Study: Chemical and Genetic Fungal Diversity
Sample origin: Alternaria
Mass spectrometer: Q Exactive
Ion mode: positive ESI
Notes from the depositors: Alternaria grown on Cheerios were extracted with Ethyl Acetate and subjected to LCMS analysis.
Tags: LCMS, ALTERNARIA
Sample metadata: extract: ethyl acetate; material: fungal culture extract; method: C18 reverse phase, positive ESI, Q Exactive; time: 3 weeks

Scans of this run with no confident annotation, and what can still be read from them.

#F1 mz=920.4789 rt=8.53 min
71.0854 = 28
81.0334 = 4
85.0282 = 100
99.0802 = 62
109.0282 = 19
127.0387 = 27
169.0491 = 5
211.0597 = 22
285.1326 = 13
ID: Likely formula C44H70O19 ([M+NH4]+, ion C44H74NO19+). Confidence 0.87.

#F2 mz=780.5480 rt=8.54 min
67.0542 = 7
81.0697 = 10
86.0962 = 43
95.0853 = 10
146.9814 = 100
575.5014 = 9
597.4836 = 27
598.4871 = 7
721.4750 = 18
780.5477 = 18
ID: Likely formula C42H80NO8P ([M+Na]+, ion C42H80NNaO8P+). Confidence 0.89.

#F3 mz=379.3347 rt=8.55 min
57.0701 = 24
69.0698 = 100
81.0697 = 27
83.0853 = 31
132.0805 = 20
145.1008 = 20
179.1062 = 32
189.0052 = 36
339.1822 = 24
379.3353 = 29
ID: Likely formula C28H46O2 ([M+H-2H2O]+, ion C28H43+). Confidence 0.77.
